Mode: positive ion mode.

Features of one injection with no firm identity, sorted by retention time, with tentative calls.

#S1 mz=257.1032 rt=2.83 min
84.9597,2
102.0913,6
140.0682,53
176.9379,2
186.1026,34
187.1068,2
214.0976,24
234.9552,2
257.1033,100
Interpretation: The ion is C13H13N4O2+.

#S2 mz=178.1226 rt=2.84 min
56.9652,2
58.0656,18 "C3H8N+"
88.0217,16
90.9480,2
91.0545,16 "C7H7+ (loss of C4H9NO)"
119.0491,54 "C8H7O+ (loss of C3H9N)"
128.9508,3
131.8886,2
131.9742,3
132.0807,2 "C9H10N+ (loss of C2H6O)"
146.9617,3
149.9850,2
150.9809,2
155.9748,10
166.9131,2
172.9526,3
178.1227,100 "precursor"
Interpretation: The ion is C11H16NO+. This scan alone may not settle the call. Confidence 0.98.
Possible structures for C11H16NO [M]+ (probability): (2-formylphenyl)methyl-trimethylazanium, C[N+](C)(C)Cc1ccccc1C=O 30%; (3-formylphenyl)methyl-trimethylazanium, C[N+](C)(C)Cc1cccc(C=O)c1 25%; trimethyl(phenacyl)azanium, C[N+](C)(C)CC(=O)c1ccccc1 9%; (4-formylphenyl)methyl-trimethylazanium, C[N+](C)(C)Cc1ccc(C=O)cc1 7%; something else 29%

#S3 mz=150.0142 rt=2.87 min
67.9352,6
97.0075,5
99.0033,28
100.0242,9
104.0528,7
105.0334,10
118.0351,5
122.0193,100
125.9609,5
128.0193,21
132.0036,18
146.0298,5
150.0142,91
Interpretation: Mass differences fit H2O to 132.0036, CO to 122.0193.

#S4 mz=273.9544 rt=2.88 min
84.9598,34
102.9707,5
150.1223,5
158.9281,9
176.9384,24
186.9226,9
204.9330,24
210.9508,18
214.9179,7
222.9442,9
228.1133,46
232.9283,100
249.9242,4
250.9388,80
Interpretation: Reads as inorganic or metal-containing ion. Confidence 0.80.

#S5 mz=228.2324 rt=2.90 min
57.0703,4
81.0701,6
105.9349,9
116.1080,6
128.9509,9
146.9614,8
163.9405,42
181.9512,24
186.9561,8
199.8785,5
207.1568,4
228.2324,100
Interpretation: Reads as inorganic or metal-containing ion. Confidence 0.80.

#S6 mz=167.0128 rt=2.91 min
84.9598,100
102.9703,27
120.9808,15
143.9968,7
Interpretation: Reads as inorganic or metal-containing ion. Confidence 0.80.

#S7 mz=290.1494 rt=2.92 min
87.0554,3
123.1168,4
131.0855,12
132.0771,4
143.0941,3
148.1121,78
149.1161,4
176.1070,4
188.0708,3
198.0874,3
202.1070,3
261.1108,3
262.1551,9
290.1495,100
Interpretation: Mass differences fit CO to 262.1551. Candidate ion formulas, none certain: C15H20N3O3+ (88% of fragment height). The first would be C15H19N3O3 as [M+H]+. Assuming C15H20N3O3+: assigned ions: 262.1551 C14H20N3O2+, 188.0708 C11H10NO2+, 176.1070 C11H14NO+, 148.1121 C10H14N+, 132.0771 C4H10N3O2+, 131.0855 C10H11+, 123.1168 C9H15+, 87.0554 C3H7N2O+.

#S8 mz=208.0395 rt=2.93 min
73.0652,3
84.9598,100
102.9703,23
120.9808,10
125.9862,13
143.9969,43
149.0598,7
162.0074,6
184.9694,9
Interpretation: Likely calcium adduct ion: CaC7H10N3O2+. Confidence 0.80.

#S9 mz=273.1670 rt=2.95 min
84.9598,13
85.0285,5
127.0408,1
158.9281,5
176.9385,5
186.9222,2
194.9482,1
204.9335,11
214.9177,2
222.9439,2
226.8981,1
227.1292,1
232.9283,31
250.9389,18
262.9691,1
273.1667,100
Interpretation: The ion is C12H26NaO5+. This ion alone may not settle the call.

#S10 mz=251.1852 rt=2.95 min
57.0340,6 "C3H5O+"
59.0496,100 "C3H7O+"
117.0908,19 "C6H13O2+"
149.0961,8 "C10H13O+"
191.0703,11
191.1067,10
193.0857,10
210.9499,6
Interpretation: Tentatively Tetrapropylene glycol, CC(O)COC(C)COC(C)COC(C)CO (C12H26O5, [M+H]+). Likely class: Organooxygen compounds. Confidence 0.60.
Possible structures for C12H26O5 [M+H]+ (probability): Tetrapropylene glycol, CC(O)COC(C)COC(C)COC(C)CO 60%; CC(O)COC(C)COCC(C)OCC(C)O 5%; 3-[3-[3-(3-hydroxypropoxy)propoxy]propoxy]propan-1-ol, OCCCOCCCOCCCOCCCO 4%; 1-[2-[2-(2-hydroxypropoxy)propoxy]propoxy]propan-2-ol, CC(O)COCC(C)OCC(C)OCC(C)O 3%; CC(O)COCC(C)OC(C)COCC(C)O 3%; something else 25%

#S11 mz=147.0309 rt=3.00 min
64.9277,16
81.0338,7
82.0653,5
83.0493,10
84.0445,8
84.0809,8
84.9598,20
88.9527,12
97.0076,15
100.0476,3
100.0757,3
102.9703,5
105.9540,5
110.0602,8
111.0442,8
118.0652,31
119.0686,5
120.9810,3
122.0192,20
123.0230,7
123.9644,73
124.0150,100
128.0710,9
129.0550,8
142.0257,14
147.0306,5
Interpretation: Fragments with one fitting formula: 84.0445 C4H6NO+, 83.0493 C5H7O+, 82.0653 C5H8N+, 81.0338 C5H5O+.

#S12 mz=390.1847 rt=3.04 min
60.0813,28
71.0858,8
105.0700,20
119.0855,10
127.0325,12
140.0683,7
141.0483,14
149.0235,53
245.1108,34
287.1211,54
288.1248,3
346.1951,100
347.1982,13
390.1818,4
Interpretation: Mass differences fit CO2 to 346.1951. Candidate ion formulas, none certain: C20H28N3O3S+ (85% of fragment height). The first would be C20H27N3O3S as [M+H]+. Assuming C20H28N3O3S+: assigned ions: 346.1951 C19H28N3OS+, 287.1211 C16H19N2OS+, 245.1108 C14H17N2S+, 149.0235 C8H5O3+, 141.0483 C6H9N2S+, 127.0325 C5H7N2S+, 119.0855 C9H11+, 105.0700 C8H9+, 71.0858 C5H11+, 60.0813 C3H10N+.

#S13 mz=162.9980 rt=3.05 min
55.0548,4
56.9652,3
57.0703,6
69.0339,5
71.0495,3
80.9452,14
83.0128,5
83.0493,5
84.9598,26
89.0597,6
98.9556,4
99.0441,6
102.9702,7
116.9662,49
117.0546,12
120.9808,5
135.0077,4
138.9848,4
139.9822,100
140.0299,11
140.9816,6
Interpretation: Reads as inorganic or metal-containing ion. This scan alone may not settle the call. Confidence 0.78.

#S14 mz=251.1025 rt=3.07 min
59.0497,7 "C3H7O+"
60.0448,15 "C2H6NO+"
70.0655,7 "C4H8N+"
88.0394,7 "C3H6NO2+"
94.0652,39 "C6H8N+"
102.0550,100 "C4H8NO2+"
113.0234,24 "C5H5O3+"
116.0706,8 "C5H10NO2+"
130.0499,40 "C5H8NO3+"
136.0757,12 "C8H10NO+"
146.0600,37 "C9H8NO+"
158.0450,12 "C6H8NO4+ (loss of C6H7N)"
164.0710,6 "C9H10NO2+ (loss of C3H5NO2)"
174.0551,33 "C10H8NO2+ (loss of C2H7NO2)"
206.0810,15 "C11H12NO3+ (loss of CH3NO)"
223.1080,4 "C11H15N2O3+ (loss of CO)"
232.9283,4
251.1024,3 "precursor"
Interpretation: Tentatively methyl 4-(2-aminophenyl)-2-formamido-4-oxobutanoate, COC(=O)C(CC(=O)c1ccccc1N)NC=O or a related isomer (C12H14N2O4, [M+H]+). Likely class: Carboxylic acids and derivatives. Confidence 0.51.
Possible structures for C12H14N2O4 [M+H]+ (probability): methyl 4-(2-aminophenyl)-2-formamido-4-oxobutanoate, COC(=O)C(CC(=O)c1ccccc1N)NC=O 34%; something else 66%

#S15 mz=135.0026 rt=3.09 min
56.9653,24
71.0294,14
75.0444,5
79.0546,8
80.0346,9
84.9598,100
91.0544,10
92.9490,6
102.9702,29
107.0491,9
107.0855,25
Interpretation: No annotation.

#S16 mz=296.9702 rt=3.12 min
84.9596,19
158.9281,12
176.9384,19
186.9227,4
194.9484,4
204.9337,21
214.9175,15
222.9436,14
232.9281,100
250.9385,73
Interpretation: Reads as inorganic or metal-containing ion. Confidence 0.80.

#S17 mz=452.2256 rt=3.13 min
84.0809,55 "C5H10N+"
123.1169,21 "C9H15+"
166.1591,32 "C11H20N+"
298.2007,100 "C16H28NO4+"
299.2055,4
452.2260,14 "precursor"
Interpretation: Tentatively COC(=O)CCC(=O)OCCN1C(C)(C)CC(OC(=O)CCC(=O)OC)CC1(C)C (C21H35NO8, [M+Na]+). Confidence 0.52.
Possible structures for C21H35NO8 [M+Na]+ (probability): COC(=O)CCC(=O)OCCN1C(C)(C)CC(OC(=O)CCC(=O)OC)CC1(C)C 52%; something else 48%

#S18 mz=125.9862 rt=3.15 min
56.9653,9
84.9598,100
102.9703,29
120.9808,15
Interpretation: Likely calcium adduct ion: CaC3H4NO2+. Confidence 0.65.

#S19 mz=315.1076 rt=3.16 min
56.0445,3
105.0336,14 "C7H5O+"
110.0713,5 "C5H8N3+"
130.0652,7 "C9H8N+"
132.0805,7 "C9H10N+"
149.0598,100 "C9H9O2+"
159.0917,20 "C10H11N2+"
170.0602,21 "C11H8NO+"
188.0710,8 "C11H10NO2+"
204.9341,5
209.1383,5
232.9281,16
250.9375,7
258.0870,7 "C13H12N3O3+ (loss of C2H3NO)"
283.0815,6 "C14H11N4O3+ (loss of CH4O)"
315.1073,21 "precursor"
Interpretation: Ion C15H15N4O4+, likely [M+H]+ of C15H14N4O4; structure open. This scan alone may not settle the call. Confidence 0.72.
